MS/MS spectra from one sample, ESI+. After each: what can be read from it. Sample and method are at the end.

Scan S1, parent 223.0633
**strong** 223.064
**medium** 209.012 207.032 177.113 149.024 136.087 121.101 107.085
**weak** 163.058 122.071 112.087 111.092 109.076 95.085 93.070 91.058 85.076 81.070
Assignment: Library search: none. Formula: undetermined. By mass alone: 136.087 C7H10N3+, 122.071 C6H8N3+, 111.092 C6H11N2+, 109.076 C6H9N2+, 107.085 C8H11+, 95.085 C7H11+, 93.070 C7H9+, 85.076 C4H9N2+, 81.070 C6H9+. Eluted at 11.6 min.

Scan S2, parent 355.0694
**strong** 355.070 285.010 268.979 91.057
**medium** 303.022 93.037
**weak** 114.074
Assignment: Likely siloxane background ion. Eluted at 11.6 min.

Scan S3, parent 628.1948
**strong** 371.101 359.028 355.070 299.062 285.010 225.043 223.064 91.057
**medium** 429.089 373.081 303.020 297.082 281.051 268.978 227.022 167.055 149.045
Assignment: Likely siloxane background ion. Eluted at 11.6 min.

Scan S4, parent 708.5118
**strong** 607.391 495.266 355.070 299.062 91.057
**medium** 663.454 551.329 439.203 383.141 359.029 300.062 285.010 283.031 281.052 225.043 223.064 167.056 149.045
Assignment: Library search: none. Formula: undetermined. Neutral losses: C2H7N to 663.454. By mass alone: 149.045 C5H9O5+. Eluted at 11.7 min.

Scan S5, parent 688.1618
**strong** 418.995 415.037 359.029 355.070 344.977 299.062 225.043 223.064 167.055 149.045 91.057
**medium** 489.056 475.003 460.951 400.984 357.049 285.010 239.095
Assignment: Likely siloxane background ion. Eluted at 11.7 min.

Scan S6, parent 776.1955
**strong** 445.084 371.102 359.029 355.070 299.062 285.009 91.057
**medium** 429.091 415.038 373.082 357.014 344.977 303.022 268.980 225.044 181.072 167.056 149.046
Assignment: Likely siloxane background ion. Eluted at 11.7 min.

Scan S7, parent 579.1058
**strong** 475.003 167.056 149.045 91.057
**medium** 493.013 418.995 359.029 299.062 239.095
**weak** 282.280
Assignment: Likely siloxane background ion. Eluted at 11.8 min.

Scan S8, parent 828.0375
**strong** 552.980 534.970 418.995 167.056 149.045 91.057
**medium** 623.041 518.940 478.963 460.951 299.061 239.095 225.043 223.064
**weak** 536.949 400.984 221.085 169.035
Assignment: Likely siloxane background ion. Eluted at 11.8 min.

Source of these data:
Source given for the study: environmental samples
Mass spectrometer: Q Exactive
Study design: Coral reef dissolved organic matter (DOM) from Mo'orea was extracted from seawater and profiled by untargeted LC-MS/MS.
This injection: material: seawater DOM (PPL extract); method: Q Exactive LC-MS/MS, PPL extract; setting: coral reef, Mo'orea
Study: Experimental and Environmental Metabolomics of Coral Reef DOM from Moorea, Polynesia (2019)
